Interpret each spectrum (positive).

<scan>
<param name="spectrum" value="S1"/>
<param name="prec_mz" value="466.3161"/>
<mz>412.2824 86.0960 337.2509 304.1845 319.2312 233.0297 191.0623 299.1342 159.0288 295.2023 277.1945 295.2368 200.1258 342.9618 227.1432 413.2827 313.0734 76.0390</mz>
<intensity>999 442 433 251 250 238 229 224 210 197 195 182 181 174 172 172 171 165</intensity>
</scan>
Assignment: Tentatively glycocholic acid, CC(CCC(=O)NCC(=O)O)C1CCC2C3C(O)CC4CC(O)CCC4(C)C3CC(O)C12C or a related isomer (C26H43NO6, [M+H]+).

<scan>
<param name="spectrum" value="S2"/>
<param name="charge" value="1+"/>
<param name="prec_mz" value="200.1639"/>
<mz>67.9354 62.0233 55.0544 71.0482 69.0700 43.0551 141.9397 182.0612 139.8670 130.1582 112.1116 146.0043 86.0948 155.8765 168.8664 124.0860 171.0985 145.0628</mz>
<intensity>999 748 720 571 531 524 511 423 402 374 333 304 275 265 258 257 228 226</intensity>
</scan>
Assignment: C11H22NO2+; most likely C11H21NO2 as [M+H]+. No structure assigned. Much of the strong signal is not assigned to this ion.

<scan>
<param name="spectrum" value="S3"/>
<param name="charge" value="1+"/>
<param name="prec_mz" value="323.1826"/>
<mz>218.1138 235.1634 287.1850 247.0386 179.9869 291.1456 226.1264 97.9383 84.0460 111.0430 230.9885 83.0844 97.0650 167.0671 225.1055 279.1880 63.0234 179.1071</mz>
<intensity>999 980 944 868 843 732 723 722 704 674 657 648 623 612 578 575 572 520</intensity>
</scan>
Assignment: Small ions: 97.0650 C6H9O+, 63.0234 C5H3+.

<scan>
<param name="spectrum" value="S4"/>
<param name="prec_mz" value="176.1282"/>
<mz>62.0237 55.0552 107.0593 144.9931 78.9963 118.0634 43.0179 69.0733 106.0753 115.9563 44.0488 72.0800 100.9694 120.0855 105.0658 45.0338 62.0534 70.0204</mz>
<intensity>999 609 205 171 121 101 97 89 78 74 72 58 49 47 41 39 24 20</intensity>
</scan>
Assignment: C8H18NO3+; most likely C8H17NO3 as [M+H]+. No structure assigned.

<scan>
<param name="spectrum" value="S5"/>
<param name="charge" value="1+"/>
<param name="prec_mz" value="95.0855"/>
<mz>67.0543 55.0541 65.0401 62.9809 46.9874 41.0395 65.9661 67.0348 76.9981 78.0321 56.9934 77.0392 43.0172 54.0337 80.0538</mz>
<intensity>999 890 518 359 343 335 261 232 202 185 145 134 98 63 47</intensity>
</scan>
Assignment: Best ion formula, uncertain: C7H11+. Possibly formed in the source.

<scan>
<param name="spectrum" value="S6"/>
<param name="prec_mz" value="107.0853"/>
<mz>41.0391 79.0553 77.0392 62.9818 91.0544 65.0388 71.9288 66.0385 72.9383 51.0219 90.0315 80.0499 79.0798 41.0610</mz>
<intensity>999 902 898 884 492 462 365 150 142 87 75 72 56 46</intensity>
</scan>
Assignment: Best ion formula, uncertain: C8H11+. The call may need more than this one scan.
Peak formulas, by exact mass: 41.0391 = C3H5+ (loss of C5H6) | 51.0219 = C4H3+ (loss of C4H8) | 65.0388 = C5H5+ (loss of C3H6) | 77.0392 = C6H5+ (loss of C2H6) | 91.0544 = C7H7+ (loss of CH4)

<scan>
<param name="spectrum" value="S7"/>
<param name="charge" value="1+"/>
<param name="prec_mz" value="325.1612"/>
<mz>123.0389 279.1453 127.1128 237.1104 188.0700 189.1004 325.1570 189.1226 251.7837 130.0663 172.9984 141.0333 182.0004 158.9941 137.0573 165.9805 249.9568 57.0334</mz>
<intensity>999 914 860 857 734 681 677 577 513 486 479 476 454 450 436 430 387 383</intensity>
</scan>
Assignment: Small ions: 57.0334 C3H5O+.

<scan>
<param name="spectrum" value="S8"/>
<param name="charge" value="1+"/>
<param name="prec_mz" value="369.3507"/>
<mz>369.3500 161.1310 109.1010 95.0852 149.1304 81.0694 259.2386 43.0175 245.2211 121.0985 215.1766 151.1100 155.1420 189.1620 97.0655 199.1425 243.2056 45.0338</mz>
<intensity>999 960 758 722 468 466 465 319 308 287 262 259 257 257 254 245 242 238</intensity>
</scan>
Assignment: Small ions: 109.1010 C8H13+, 95.0852 C7H11+, 81.0694 C6H9+, 45.0338 C2H5O+, 43.0175 C2H3O+.

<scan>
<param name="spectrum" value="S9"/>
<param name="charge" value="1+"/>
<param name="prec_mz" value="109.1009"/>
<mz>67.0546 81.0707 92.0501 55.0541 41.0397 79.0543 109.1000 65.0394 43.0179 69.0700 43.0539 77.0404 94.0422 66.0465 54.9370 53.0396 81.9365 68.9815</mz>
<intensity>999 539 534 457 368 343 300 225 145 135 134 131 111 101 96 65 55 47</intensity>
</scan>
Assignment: Best ion formula, uncertain: C8H13+. The call may need more than this one scan.
Peak formulas, by exact mass: 43.0539 = C3H7+ (loss of C5H6) | 55.0541 = C4H7+ (loss of C4H6) | 65.0394 = C5H5+ (loss of C3H8) | 67.0546 = C5H7+ (loss of C3H6) | 69.0700 = C5H9+ (loss of C3H4) | 79.0543 = C6H7+ (loss of C2H6) | 81.0707 = C6H9+ (loss of C2H4) | 109.1000 = C8H13+ precursor

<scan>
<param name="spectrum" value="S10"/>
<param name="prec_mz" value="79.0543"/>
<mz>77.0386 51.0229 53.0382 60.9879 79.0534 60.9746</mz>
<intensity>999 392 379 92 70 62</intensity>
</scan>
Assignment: Best ion formula, uncertain: C6H7+.

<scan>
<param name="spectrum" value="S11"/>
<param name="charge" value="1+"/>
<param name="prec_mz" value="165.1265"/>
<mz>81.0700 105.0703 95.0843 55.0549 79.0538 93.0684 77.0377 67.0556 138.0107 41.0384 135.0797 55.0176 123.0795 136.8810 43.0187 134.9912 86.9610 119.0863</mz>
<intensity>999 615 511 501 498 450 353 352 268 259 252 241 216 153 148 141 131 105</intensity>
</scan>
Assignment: Best ion formula, uncertain: C11H17O+.
Peak formulas, by exact mass: 41.0384 = C3H5+ | 43.0187 = C2H3O+ | 55.0176 = C3H3O+ | 55.0549 = C4H7+ | 77.0377 = C6H5+ (loss of C5H12O) | 79.0538 = C6H7+ (loss of C5H10O) | 81.0700 = C6H9+ (loss of C5H8O) | 95.0843 = C7H11+ (loss of C4H6O) | 105.0703 = C8H9+ (loss of C3H8O) | 123.0795 = C8H11O+ (loss of C3H6) | 135.0797 = C9H11O+ (loss of C2H6)

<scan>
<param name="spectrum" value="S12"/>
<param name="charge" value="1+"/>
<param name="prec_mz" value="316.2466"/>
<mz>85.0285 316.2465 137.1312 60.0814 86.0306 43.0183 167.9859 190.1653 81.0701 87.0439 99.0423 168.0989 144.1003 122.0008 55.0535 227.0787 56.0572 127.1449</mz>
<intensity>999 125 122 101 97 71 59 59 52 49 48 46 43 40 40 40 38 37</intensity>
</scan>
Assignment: Best ion formula, uncertain: C17H34NO4+. Likely class: Fatty Acyls.
Peak formulas, by exact mass: 43.0183 = C2H3O+ | 55.0535 = C4H7+ | 60.0814 = C3H10N+ | 81.0701 = C6H9+ | 85.0285 = C4H5O2+ | 87.0439 = C4H7O2+ | 137.1312 = C10H17+ | 316.2465 = C17H34NO4+ precursor

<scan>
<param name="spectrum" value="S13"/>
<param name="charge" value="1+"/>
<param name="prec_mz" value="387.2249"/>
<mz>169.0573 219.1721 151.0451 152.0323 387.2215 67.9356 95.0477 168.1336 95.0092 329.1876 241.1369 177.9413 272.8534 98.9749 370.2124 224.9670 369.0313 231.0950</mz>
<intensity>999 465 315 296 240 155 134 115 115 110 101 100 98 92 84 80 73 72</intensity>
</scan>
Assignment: Best ion formula, uncertain: C20H32N2NaO4+. Likely class: Carboxylic acids and derivatives.
Peak formulas, by exact mass: 95.0092 = C3H4NaO2+ | 152.0323 = C5H7NNaO3+ | 169.0573 = C5H10N2NaO3+ | 219.1721 = C13H24NaO+ | 387.2215 = C20H32N2NaO4+ precursor

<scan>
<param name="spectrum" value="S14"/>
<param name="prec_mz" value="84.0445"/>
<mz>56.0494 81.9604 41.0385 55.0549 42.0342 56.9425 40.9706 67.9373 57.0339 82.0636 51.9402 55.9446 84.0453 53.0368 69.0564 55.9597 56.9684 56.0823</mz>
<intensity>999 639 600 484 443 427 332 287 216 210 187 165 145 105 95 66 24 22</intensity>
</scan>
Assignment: Best ion formula, uncertain: C4H6NO+. The call may need more than this one scan.

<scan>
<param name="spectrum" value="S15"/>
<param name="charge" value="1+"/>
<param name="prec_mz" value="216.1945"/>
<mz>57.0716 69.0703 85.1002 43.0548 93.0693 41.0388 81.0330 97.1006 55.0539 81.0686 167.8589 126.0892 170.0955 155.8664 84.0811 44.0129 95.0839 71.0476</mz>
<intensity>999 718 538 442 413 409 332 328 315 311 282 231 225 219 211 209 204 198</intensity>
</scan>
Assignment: Small ions: 97.1006 C7H13+, 84.0811 C5H10N+, 69.0703 C5H9+, 55.0539 C4H7+, 41.0388 C3H5+. Often a marker: 84.0811 (lysine or pipecolate immonium); isomers are possible.

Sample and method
Species: Homo sapiens
Instrument: 6545 Q-TOF LC/MS
Dataset: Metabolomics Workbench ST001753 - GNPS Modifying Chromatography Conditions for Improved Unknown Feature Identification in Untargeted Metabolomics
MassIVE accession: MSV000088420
